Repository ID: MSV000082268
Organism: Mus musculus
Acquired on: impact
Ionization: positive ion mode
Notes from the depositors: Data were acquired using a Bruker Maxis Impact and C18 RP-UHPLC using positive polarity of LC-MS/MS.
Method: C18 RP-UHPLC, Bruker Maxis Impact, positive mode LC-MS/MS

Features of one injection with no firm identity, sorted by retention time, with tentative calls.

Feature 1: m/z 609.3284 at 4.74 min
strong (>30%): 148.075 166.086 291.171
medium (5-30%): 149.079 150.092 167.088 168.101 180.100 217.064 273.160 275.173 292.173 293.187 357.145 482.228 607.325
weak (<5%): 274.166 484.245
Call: Ion C33H45N4O7+, likely [M+H]+ of C33H44N4O7; structure open.
Ranked candidates for C33H44N4O7 [M+H]+: CCC1=C(C)C(Cc2[nH]c(Cc3[nH]c(CC4NC(=O)C(C)=C4CCO)c(C)c3CCC(=O)O)c(CCC(=O)O)c2C)NC1=O 0.10; other 0.90
Fragment ions: 482.228 C26H32N3O6+; 357.145 C19H21N2O5+; 293.187 C19H23N3+•; 291.171 C16H23N2O3+; 273.160 C16H21N2O2+; 217.064 C16H9O+; 180.100 C8H12N4O+•; 168.101 C9H14NO2+; 166.086 C9H12NO2+; 148.075 C9H10NO+

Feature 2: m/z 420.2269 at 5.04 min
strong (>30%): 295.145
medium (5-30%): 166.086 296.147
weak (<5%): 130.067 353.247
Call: Ion formula probably C25H30N3O3+.
Fragment ions: 295.145 C18H19N2O2+; 166.086 C9H12NO2+

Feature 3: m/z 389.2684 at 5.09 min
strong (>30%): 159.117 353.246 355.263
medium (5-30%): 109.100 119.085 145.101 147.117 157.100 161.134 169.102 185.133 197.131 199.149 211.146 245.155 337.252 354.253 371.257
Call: [M+H-H2O]+ of C24H38O5; a weak lead is CC(CCC(=O)O)C1CCC2C3C(=O)C(O)C4CC(O)CCC4(C)C3CCC12C or something close to it.
Ranked candidates: 3,12-Diketocholanic acid, CC(CCC(=O)O)C1CCC2C3CCC4CC(=O)CCC4(C)C3CC(=O)C12C as [M+H]+ 0.27; CC(CCC(=O)O)C1CCC2C3C(=O)C(O)C4CC(O)CCC4(C)C3CCC12C as [M+H-H2O]+ 0.06; 7-Ketodeoxycholic acid, CC(CCC(=O)O)C1CCC2C3C(=O)CC4CC(O)CCC4(C)C3CC(O)C12C as [M+H-H2O]+ 0.04; 3,7-Diketocholanic acid, CC(CCC(=O)O)C1CCC2C3C(=O)CC4CC(=O)CCC4(C)C3CCC12C as [M+H]+ 0.03; CC(CCC(=O)O)C1CCC2C3C(=O)CC4CC(O)CCC4(C)C3C(O)CC12C as [M+H-H2O]+ 0.03; other 0.57
Fragment ions: 371.257 C24H35O3+ loss of H2O; 353.246 C24H33O2+ loss of 2 H2O; 199.149 C15H19+; 169.102 C13H13+; 159.117 C12H15+; 157.100 C12H13+; 147.117 C11H15+; 145.101 C11H13+; 119.085 C9H11+; 109.100 C8H13+

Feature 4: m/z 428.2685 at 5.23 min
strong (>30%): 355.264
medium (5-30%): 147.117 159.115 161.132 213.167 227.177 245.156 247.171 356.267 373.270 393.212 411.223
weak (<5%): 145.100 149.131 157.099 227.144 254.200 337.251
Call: Fragments with one fitting formula: 161.132 C12H17+, 147.117 C11H15+.

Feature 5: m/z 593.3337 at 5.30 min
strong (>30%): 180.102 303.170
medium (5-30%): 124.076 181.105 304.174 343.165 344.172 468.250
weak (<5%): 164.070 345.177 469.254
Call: Tentatively Urobilinogen, CCC1=C(C)C(Cc2[nH]c(Cc3[nH]c(CC4NC(=O)C(C)=C4CC)c(C)c3CCC(=O)O)c(CCC(=O)O)c2C)NC1=O (C33H44N4O6, [M+H]+).
Ranked candidates for C33H44N4O6 [M+H]+: Urobilinogen, CCC1=C(C)C(Cc2[nH]c(Cc3[nH]c(CC4NC(=O)C(C)=C4CC)c(C)c3CCC(=O)O)c(CCC(=O)O)c2C)NC1=O 0.69; CCC1=C(C)C(Cc2[nH]c(Cc3[nH]c(CC4NC(=O)C(CC)=C4C)c(C)c3CCC(=O)O)c(CCC(=O)O)c2C)NC1=O 0.06; other 0.25
Fragment ions: 344.172 C19H24N2O4+•; 343.165 C19H23N2O4+; 303.170 C17H23N2O3+; 180.102 C10H14NO2+; 124.076 C7H10NO+

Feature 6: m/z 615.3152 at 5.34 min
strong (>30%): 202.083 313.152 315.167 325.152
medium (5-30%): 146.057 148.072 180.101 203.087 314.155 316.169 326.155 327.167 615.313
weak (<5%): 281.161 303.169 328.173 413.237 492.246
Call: Tentatively Urobilinogen, CCC1=C(C)C(Cc2[nH]c(Cc3[nH]c(CC4NC(=O)C(C)=C4CC)c(C)c3CCC(=O)O)c(CCC(=O)O)c2C)NC1=O (C33H44N4O6, [M+Na]+).
Ranked candidates for C33H44N4O6 [M+Na]+: Urobilinogen, CCC1=C(C)C(Cc2[nH]c(Cc3[nH]c(CC4NC(=O)C(C)=C4CC)c(C)c3CCC(=O)O)c(CCC(=O)O)c2C)NC1=O 0.57; CCC1=C(C)C(Cc2[nH]c(Cc3[nH]c(CC4NC(=O)C(CC)=C4C)c(C)c3CCC(=O)O)c(CCC(=O)O)c2C)NC1=O 0.16; other 0.27
Fragment ions: 615.313 precursor; 327.167 C17H24N2NaO3+; 325.152 C17H22N2NaO3+; 315.167 C16H24N2NaO3+; 313.152 C16H22N2NaO3+; 202.083 C10H13NNaO2+; 180.101 C10H14NO2+; 146.057 C7H9NNaO+

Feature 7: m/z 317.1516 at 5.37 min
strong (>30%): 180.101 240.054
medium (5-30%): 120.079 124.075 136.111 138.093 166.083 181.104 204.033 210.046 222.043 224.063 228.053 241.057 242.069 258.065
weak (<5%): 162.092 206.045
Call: Fragments with one fitting formula: 136.111 C9H14N+, 124.075 C7H10NO+.

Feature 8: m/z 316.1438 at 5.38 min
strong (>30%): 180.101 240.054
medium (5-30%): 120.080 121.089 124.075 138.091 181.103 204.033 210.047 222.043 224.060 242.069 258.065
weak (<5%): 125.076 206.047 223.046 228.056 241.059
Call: Likely calcium adduct ion: CaC13H26NO5+.

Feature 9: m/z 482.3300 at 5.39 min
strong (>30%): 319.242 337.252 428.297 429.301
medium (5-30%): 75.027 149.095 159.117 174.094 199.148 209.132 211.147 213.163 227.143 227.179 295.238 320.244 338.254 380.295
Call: Tentatively CSCCNC(=O)CCC(C)C1CCC2C3C(O)CC4CC(O)CCC4(C)C3CC(O)C12C (C27H47NO4S, [M+H]+).
Ranked candidates for C27H47NO4S [M+H]+: CSCCNC(=O)CCC(C)C1CCC2C3C(O)CC4CC(O)CCC4(C)C3CC(O)C12C 0.53; CSCCNC(=O)CCC(C)C1CCC2C3C(O)C(O)C4CC(O)CCC4(C)C3CCC12C 0.09; other 0.38
Fragment ions: 428.297 C27H42NOS+ loss of 3 H2O; 380.295 C26H38NO+; 337.252 C24H33O+; 319.242 C24H31+; 227.179 C17H23+; 227.143 C16H19O+; 213.163 C16H21+; 211.147 C16H19+; 209.132 C16H17+; 199.148 C15H19+; 174.094 C8H16NOS+; 159.117 C12H15+; 149.095 C10H13O+

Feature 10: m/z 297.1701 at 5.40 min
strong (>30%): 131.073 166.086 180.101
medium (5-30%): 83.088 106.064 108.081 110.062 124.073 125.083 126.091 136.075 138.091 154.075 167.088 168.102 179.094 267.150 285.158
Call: Fragments with one fitting formula: 126.091 C7H12NO+, 108.081 C7H10N+.

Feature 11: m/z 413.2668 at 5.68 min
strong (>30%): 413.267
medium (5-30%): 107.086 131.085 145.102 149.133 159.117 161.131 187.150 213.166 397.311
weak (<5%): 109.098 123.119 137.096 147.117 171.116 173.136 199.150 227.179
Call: Tentatively 12-Ketolithocholic acid, CC(CCC(=O)O)C1CCC2C3CCC4CC(O)CCC4(C)C3CC(=O)C12C (C24H38O4, [M+Na]+). This scan alone may not settle the call.
Ranked candidates for C24H38O4 [M+Na]+: 12-Ketolithocholic acid, CC(CCC(=O)O)C1CCC2C3CCC4CC(O)CCC4(C)C3CC(=O)C12C 0.50; 3a,7k-chenodeoxy-cholic-acid, CC(CCC(=O)O)C1CCC2C3C(=O)CC4CC(O)CCC4(C)C3CCC12C 0.09; 7beta-Hydroxy-12-oxo-5beta-cholan-24-oic Acid, CC(CCC(=O)O)C1CCC2C3C(O)CC4CCCCC4(C)C3CC(=O)C12C 0.03; other 0.38
Fragment ions: 413.267 precursor; 227.179 C17H23+; 171.116 C13H15+; 161.131 C12H17+; 159.117 C12H15+; 149.133 C11H17+; 147.117 C11H15+; 145.102 C11H13+; 137.096 C9H13O+; 131.085 C10H11+; 107.086 C8H11+

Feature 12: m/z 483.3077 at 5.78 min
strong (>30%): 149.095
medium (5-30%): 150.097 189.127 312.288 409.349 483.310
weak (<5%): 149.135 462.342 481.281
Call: Candidate ion formulas, none certain: C25H43N2O7+ (61% of fragment height).

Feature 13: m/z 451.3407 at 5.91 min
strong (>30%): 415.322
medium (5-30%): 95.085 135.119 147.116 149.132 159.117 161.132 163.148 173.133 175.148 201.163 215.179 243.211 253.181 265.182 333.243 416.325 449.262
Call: Ion formula probably C27H47O5+.
Fragment ions: 243.211 C18H27+; 215.179 C16H23+; 201.163 C15H21+; 175.148 C13H19+; 173.133 C13H17+; 163.148 C12H19+; 161.132 C12H17+; 159.117 C12H15+; 149.132 C11H17+; 147.116 C11H15+; 95.085 C7H11+

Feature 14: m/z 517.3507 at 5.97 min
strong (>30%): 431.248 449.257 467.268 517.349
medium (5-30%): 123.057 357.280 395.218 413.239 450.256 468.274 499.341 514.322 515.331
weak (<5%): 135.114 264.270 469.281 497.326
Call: Ion formula probably C29H50NaO6+. Some main peaks are unassigned, so the spectrum may be mixed.

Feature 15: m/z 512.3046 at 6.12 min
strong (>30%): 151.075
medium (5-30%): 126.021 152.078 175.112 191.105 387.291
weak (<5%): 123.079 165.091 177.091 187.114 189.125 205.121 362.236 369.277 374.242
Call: Ion C27H46NO6S+, likely [M+H]+ of C27H45NO6S; structure open.
Ranked candidates for C27H45NO6S [M+H]+: Cc1c(O)cc2c(c1C)OC(C)(CCCC(C)CCCC(C)CCC(=O)NCCS(=O)(=O)O)CC2 (in silico) 0.17; other 0.83
Fragment ions: 387.291 C22H43O3S+; 369.277 C25H37O2+; 175.112 C12H15O+; 151.075 C9H11O2+; 126.021 C2H8NO3S+; 123.079 C8H11O+

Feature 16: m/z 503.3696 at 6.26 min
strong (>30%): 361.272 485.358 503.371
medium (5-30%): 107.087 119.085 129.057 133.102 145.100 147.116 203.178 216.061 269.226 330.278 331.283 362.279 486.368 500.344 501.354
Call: Mass differences fit H2O to 485.358. Fragments with one fitting formula: 147.116 C11H15+, 119.085 C9H11+.

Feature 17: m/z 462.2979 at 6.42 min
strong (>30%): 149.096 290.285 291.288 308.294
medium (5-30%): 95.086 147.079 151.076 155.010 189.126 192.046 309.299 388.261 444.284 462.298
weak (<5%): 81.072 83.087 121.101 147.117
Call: Likely the lipid LPE O-18:3 (C23H44NO6P, [M+H]+).
Fragment ions: 462.298 precursor; 444.284 C23H43NO5P+ loss of H2O; 388.261 C20H39NO4P+ loss of C3H6O2; 308.294 C20H38NO+; 290.285 C20H36N+; 189.126 C13H17O+; 155.010 C3H8O5P+; 149.096 C10H13O+; 147.117 C11H15+; 147.079 C10H11O+; 121.101 C9H13+; 95.086 C7H11+

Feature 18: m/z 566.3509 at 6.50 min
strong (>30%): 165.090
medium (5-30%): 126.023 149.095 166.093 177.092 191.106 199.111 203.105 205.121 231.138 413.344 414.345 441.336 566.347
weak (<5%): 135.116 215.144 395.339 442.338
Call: Ion formula probably C31H52NO6S+. This scan alone may not settle the call.
Fragment ions: 566.347 precursor; 441.336 C29H45O3+; 413.344 C25H49O2S+; 231.138 C15H19O2+; 205.121 C13H17O2+; 199.111 C14H15O+; 191.106 C12H15O2+; 165.090 C10H13O2+; 149.095 C10H13O+; 135.116 C10H15+; 126.023 C2H8NO3S+

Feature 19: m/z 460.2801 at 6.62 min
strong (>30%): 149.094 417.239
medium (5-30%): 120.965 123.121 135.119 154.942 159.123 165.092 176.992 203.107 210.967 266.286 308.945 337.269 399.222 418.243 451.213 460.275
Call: The ion is C21H44NNaO6P+. Another ion of the same compound would help confirm this.

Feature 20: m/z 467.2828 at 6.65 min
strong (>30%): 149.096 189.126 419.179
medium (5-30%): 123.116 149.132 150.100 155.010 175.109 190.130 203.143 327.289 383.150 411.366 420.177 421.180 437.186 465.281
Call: Fragments with one fitting formula: 149.132 C11H17+, 149.096 C10H13O+, 123.116 C9H15+.

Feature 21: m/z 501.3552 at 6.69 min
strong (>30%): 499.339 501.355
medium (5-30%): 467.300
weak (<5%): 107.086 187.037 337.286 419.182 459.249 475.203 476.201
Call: Ion formula probably C29H50NaO5+. This scan alone may not settle the call.

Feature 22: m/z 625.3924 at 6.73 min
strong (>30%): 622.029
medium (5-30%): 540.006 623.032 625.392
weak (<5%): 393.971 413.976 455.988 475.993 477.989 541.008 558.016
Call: The ion is C32H58NaO10+. Another ion of the same compound would help confirm this. Some main peaks are unassigned, so the spectrum may be mixed.

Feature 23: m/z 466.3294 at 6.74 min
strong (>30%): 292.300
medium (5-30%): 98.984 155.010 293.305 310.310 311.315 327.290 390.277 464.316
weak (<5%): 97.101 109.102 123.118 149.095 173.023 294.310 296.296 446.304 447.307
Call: Likely the lipid LPE O-18:1 (C23H48NO6P, [M+H]+).
Fragment ions: 390.277 C20H41NO4P+ loss of C3H8O2; 310.310 C20H40NO+; 292.300 C20H38N+; 155.010 C3H8O5P+; 98.984 H4O4P+

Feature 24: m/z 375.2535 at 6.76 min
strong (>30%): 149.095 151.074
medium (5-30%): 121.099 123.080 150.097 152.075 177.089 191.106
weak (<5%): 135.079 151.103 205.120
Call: Ion formula probably C23H35O4+.
Ranked candidates for C23H34O4 [M+H]+: C=CC(c1c(OC)cc(CCCCC)cc1OC)C(CCC(=C)C)C(=O)O 0.09; CCC(=O)C(CCC(=CCCc1ccc(OC)c(OC)c1)CC)C(=O)CC 0.03; CC(=CCCC1(C)CCc2cc(O)c(C)c(C)c2O1)CCCC(C)C(=O)O 0.03; other 0.85
Fragment ions: 191.106 C12H15O2+; 151.074 C9H11O2+; 149.095 C10H13O+; 123.080 C8H11O+

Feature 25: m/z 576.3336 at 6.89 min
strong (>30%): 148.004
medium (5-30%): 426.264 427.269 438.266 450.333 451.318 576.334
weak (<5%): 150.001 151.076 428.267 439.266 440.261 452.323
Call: Ion C30H51NNaO6S+, likely [M+Na]+ of C30H51NO6S; structure open.
Ranked candidates for C30H51NO6S [M+Na]+: Cc1c(O)cc2c(c1C)OC(C)(CCCC(C)CCCC(C)CCCC(C)C(=O)NCCS(=O)(=O)O)CC2 (in silico) 0.20; other 0.80
Fragment ions: 576.334 precursor; 451.318 C28H44NaO3+; 450.333 C28H45NNaO2+; 426.264 C21H41NNaO4S+
